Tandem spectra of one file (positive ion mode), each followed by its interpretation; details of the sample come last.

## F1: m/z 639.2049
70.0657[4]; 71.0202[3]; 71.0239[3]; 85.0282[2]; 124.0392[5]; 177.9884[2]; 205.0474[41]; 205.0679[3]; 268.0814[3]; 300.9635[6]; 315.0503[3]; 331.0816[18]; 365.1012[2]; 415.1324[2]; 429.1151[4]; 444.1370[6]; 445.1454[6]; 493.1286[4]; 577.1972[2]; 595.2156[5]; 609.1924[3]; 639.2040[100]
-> Neutral losses: CO2 to 595.2156. By mass alone: 85.0282 C4H5O2+, 71.0239 C2H3N2O+, 70.0657 C4H8N+. No confident formula. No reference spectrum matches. Eluted at 5.4 min. CE 40.

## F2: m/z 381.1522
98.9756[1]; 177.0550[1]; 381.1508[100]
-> Composition C17H26NaO8+; not identified further. This ion alone may not settle the call. Eluted at 5.4 min. CE 40.

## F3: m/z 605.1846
58.8874[47]; 85.0287[57] = C4H5O2+; 106.0285[74]; 124.0394[74]; 158.1404[41]; 185.0419[77] = C6H10NaO5+; 203.0525[57] = C6H12NaO6+; 205.0471[52] = C9H10NaO4+; 209.0122[56]; 217.0189[47] = C4H9O10+; 300.9829[85]; 372.0869[93]; 417.1279[46]; 587.1721[100] = C27H32NaO13+ (H2O lost)
-> Ion formula probably C27H34NaO14+. A better scan would help confirm this. The spectrum may be mixed. Eluted at 5.4 min. CE 40.

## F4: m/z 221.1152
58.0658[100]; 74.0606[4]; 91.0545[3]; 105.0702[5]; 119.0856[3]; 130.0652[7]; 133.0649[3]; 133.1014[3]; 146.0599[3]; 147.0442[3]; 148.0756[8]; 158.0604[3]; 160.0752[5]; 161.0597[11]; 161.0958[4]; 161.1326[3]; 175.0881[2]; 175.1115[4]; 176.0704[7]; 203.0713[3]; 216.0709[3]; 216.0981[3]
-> By mass alone: 58.0658 C3H8N+. No confident formula. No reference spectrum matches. The spectrum may be mixed. Eluted at 5.4 min. CE 40.

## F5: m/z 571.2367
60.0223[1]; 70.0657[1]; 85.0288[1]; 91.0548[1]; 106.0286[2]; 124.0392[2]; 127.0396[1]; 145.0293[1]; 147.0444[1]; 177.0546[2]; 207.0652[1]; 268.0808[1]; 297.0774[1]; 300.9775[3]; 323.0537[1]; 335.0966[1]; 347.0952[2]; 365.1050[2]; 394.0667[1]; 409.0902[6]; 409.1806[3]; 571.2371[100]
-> By mass alone: 127.0396 C6H7O3+, 91.0548 C7H7+, 85.0288 C4H5O2+, 70.0657 C4H8N+. No confident formula. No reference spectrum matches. Eluted at 5.4 min. CE 40.

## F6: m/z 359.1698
69.0341[4] = C4H5O+; 70.0658[4]; 85.0289[18] = C4H5O2+; 86.0968[3]; 93.0702[5] = C7H9+; 97.0287[5] = C5H5O2+; 105.0700[4]; 107.0858[13] = C8H11+; 127.0391[5] = C6H7O3+; 133.1011[14] = C10H13+; 135.1168[15] = C10H15+; 145.0497[4] = C6H9O4+; 161.0959[8] = C11H13O+; 179.1064[27] = C11H15O2+; 192.0393[23]; 197.1172[100] = C11H17O3+; 198.1215[5]; 300.9811[3]; 331.1186[4]; 341.1069[4]; 345.1281[5]; 359.1663[39]
-> Tentatively CC1(C)CC(OC2OC(CO)C(O)C(O)C2O)CC2(C)OC(=O)C=C12 or a related isomer (C17H26O8, [M+H]+). Eluted at 5.4 min. CE 40.
Structure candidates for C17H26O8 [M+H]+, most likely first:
0.59 CC1(C)CC(OC2OC(CO)C(O)C(O)C2O)CC2(C)OC(=O)C=C12
0.41 none of these

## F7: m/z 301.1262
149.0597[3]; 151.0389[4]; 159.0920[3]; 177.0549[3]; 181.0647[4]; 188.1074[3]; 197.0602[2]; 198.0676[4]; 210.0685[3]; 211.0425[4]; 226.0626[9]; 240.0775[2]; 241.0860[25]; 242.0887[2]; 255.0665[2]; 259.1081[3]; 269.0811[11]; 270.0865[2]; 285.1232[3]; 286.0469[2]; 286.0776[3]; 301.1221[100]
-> By mass alone: 159.0920 C10H11N2+. No confident formula. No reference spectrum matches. The spectrum may be mixed. Eluted at 5.4 min. CE 40.

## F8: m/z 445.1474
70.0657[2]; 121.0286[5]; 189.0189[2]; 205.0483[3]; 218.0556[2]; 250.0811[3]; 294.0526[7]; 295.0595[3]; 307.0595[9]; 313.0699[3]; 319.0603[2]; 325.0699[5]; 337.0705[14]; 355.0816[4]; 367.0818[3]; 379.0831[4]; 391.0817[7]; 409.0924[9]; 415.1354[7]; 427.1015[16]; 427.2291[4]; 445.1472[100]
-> By mass alone: 70.0657 C4H8N+. No confident formula. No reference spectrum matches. Eluted at 5.4 min. CE 40.

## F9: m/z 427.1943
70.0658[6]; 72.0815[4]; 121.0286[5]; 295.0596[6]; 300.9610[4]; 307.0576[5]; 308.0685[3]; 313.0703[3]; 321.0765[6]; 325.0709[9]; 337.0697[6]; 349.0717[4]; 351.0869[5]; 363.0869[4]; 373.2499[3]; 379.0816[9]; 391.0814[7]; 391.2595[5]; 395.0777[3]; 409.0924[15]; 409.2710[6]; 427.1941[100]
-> By mass alone: 72.0815 C4H10N+, 70.0658 C4H8N+. No confident formula. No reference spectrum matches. The spectrum may be mixed. Eluted at 5.4 min. CE 40.

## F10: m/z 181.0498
65.0393[11] = C5H5+; 67.0549[4] = C5H7+; 82.0419[5]; 84.9602[35]; 85.0289[7] = C4H5O2+ (C5H4O2 lost); 93.0339[4] = C6H5O+ (C3H4O3 lost); 97.0652[4] = C6H9O+ (C3O3 lost); 102.9706[4]; 108.0208[3]; 110.0365[6] = C6H6O2+•; 111.0444[4] = C6H7O2+ (C3H2O2 lost); 121.0650[4]; 125.0599[6] = C7H9O2+ (C2O2 lost); 135.0805[3]; 138.0313[4] = C7H6O3+•; 142.0261[5] = C6H6O4+•; 149.0233[26] = C8H5O3+ (CH4O lost); 149.0592[4]; 153.0546[4] = C8H9O3+ (CO lost); 163.0389[19] = C9H7O3+ (H2O lost); 171.0652[9]; 181.0493[100] = precursor
-> Composition C9H9O4+; not identified further. Eluted at 5.4 min. CE 40.

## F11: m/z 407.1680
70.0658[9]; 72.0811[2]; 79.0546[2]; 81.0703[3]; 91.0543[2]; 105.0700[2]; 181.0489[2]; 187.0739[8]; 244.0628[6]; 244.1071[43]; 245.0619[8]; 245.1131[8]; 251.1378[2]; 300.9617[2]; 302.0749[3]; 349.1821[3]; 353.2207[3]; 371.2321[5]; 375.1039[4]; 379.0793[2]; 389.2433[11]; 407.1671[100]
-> By mass alone: 81.0703 C6H9+, 70.0658 C4H8N+. No confident formula. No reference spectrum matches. The spectrum may be mixed. Eluted at 5.4 min. CE 40.

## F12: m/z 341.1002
99.0808[4] = C6H11O+; 109.0649[4] = C7H9O+; 117.0914[18] = C6H13O2+; 127.0755[8] = C7H11O2+; 137.0599[9] = C8H9O2+; 151.0393[4]; 161.0600[4] = C10H9O2+; 163.0965[10]; 167.0709[5] = C9H11O3+; 177.0550[4]; 187.0765[5] = C12H11O2+; 235.0754[3]; 237.0918[5] = C14H16KN+•; 249.0904[4]; 265.0845[11] = C13H14KN4+ (C2H4O3 lost); 297.1097[8]; 300.9507[5]; 309.0733[4]; 309.1118[5]; 323.0909[8] = C15H16KN4O2+ (H2O lost); 323.1438[4]; 341.1004[100] = precursor
-> Ion formula probably C15H18KN4O3+. This ion alone may not settle the call. The spectrum may be mixed. Eluted at 5.4 min. CE 40.

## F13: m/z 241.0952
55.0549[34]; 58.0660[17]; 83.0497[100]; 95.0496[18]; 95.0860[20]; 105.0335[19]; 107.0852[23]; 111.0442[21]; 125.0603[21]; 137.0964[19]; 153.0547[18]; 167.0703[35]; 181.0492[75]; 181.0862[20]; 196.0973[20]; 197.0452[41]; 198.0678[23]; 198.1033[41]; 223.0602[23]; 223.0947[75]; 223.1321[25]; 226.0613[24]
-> By mass alone: 125.0603 C7H9O2+, 107.0852 C8H11+, 95.0860 C7H11+, 95.0496 C6H7O+, 83.0497 C5H7O+, 58.0660 C3H8N+, 55.0549 C4H7+. No confident formula. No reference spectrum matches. The spectrum may be mixed. Eluted at 5.4 min. CE 40.

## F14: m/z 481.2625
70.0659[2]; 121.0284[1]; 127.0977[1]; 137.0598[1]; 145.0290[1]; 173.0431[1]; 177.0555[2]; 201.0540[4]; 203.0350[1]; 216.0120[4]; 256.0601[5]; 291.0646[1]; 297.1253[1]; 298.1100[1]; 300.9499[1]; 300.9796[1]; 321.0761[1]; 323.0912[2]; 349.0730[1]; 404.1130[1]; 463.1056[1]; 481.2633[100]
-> By mass alone: 127.0977 C5H11N4+, 70.0659 C4H8N+. No confident formula. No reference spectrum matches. Eluted at 5.4 min. CE 40.

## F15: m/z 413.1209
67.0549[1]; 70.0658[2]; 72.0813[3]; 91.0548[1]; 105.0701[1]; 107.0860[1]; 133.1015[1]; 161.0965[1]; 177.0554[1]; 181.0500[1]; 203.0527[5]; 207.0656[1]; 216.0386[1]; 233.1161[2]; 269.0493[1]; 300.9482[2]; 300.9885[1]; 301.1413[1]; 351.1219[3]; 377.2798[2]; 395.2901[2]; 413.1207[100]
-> By mass alone: 133.1015 C10H13+, 107.0860 C8H11+, 105.0701 C8H9+, 91.0548 C7H7+, 72.0813 C4H10N+, 70.0658 C4H8N+, 67.0549 C5H7+. No confident formula. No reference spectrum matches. Eluted at 5.4 min. CE 40.

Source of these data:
Species: Triticum aestivum
Mass spectrometer: Thermo Q Exactive HF-X Orbitrap
Material: grain
Strain: Zhengmai 7698
Extract: 80% methanol
Method: positive polarity, C18
Sample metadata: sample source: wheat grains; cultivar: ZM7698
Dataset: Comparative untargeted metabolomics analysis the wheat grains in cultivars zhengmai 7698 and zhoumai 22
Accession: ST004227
